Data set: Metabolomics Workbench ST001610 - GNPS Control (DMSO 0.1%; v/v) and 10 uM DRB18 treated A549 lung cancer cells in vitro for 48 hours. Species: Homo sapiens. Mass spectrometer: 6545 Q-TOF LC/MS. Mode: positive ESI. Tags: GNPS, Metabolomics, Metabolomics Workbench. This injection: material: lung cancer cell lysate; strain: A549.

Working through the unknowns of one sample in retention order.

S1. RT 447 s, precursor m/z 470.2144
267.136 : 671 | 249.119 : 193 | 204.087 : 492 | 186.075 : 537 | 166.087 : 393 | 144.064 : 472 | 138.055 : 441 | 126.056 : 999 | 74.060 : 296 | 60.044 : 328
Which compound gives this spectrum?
Ion C21H32N3O9+, likely [M+H]+ of C21H31N3O9; structure open. Likely class: Carboxylic acids and derivatives. Confidence 0.97.
Structure candidates for C21H31N3O9 [M+H]+, most likely first: CC(=O)NC1C(OC(C)C(N)C(=O)NC(Cc2ccccc2)C(=O)O)OC(CO)C(O)C1O (in silico), p=0.22 | none of these, p=0.78
Peak formulas, by exact mass: 60.044 C2H6NO+ | 74.060 C3H8NO+ | 138.055 C7H8NO2+ | 144.064 C6H10NO3+ | 166.087 C9H12NO2+ | 186.075 C8H12NO4+ | 204.087 C8H14NO5+

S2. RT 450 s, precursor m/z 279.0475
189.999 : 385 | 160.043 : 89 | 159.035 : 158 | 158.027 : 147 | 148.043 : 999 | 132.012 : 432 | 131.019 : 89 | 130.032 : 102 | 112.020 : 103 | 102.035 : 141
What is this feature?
Ion C9H15N2O4S2+, likely [M+H]+ of C9H14N2O4S2; structure open. Likely class: Carboxylic acids and derivatives. Confidence 0.73.
Structure candidates for C9H14N2O4S2 [M+H]+, most likely first: O=C(O)C1CSC(CC2NC(C(=O)O)CS2)N1 (in silico), p=0.15 | none of these, p=0.85
Peak formulas, by exact mass: 130.032 C5H8NOS+ (loss of C4H7NO3S) | 132.012 C4H6NO2S+ (loss of C5H9NO2S) | 148.043 C5H10NO2S+ (loss of C4H5NO2S) | 158.027 C6H8NO2S+ (loss of C3H7NO2S) | 160.043 C6H10NO2S+ (loss of C3H5NO2S) | 189.999 C6H8NO2S2+ (loss of C3H7NO2)

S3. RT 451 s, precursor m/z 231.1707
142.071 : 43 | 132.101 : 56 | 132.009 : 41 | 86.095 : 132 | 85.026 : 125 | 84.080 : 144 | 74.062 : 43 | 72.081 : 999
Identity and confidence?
Best ion formula, uncertain: C11H23N2O3+. This spectrum alone may not be enough to confirm it. Confidence 0.68.
Peak formulas, by exact mass: 72.081 C4H10N+ (loss of C7H13NO3) | 84.080 C5H10N+ (loss of C6H13NO3) | 86.095 C5H12N+ (loss of C6H11NO3) | 132.101 C6H14NO2+ (loss of C5H9NO)

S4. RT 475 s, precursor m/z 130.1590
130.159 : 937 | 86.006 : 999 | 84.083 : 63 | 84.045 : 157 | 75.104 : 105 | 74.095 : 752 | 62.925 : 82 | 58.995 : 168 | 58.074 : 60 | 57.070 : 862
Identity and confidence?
Ion formula C8H20N+; adduct and structure open. Likely class: Organonitrogen compounds. Confidence 0.98.
Peak formulas, by exact mass: 57.070 C4H9+ (loss of C4H11N) | 74.095 C4H12N+ (loss of C4H8) | 130.159 C8H20N+ (precursor)

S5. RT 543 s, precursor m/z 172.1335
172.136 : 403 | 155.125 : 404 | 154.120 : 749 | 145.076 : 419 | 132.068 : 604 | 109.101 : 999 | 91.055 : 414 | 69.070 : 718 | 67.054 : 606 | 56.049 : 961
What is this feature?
Ion C9H18NO2+, likely [M+H]+ of C9H17NO2; structure open.

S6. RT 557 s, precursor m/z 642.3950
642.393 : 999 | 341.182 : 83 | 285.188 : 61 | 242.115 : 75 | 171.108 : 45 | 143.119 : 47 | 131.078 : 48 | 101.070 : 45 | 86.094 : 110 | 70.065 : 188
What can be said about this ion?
Fragments with one fitting formula: 101.070 C4H9N2O+, 70.065 C4H8N+. Often a marker: 70.065 (proline immonium); isomers are possible. No formula scored well. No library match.

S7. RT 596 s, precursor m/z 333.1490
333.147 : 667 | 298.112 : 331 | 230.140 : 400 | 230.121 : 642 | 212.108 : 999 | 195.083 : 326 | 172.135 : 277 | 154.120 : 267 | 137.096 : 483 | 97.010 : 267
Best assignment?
Ion C14H25N2O5S+, likely [M+H]+ of C14H24N2O5S; structure open. Likely class: Carboxylic acids and derivatives. Confidence 0.86.
Structure candidates for C14H24N2O5S [M+H]+, most likely first: O=C(O)CCCCCCCC1NC(C(=O)NCC(=O)O)CS1 (in silico), p=0.17 | none of these, p=0.83
Peak formulas, by exact mass: 97.010 C5H5S+ | 137.096 C9H13O+ (loss of C5H12N2O4S) | 195.083 C11H15OS+ (loss of C3H10N2O4) | 230.121 C11H20NO2S+ (loss of C3H5NO3) | 230.140 C14H18N2O+• | 298.112 C14H20NO4S+ (loss of H2O + NH3) | 333.147 C14H25N2O5S+ (precursor)

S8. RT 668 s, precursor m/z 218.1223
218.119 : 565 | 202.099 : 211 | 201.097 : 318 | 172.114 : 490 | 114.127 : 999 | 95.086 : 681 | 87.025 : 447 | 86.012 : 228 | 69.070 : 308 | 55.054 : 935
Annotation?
Tentative formulas, best first: C10H20NO2S+, score 0.69. If right, neutral C10H19NO2S, [M+H]+. Under C10H20NO2S+: fragment formulas: 172.114 C9H18NS+, 114.127 C7H16N+, 95.086 C7H11+, 87.025 C4H7S+, 69.070 C5H9+, 55.054 C4H7+. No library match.
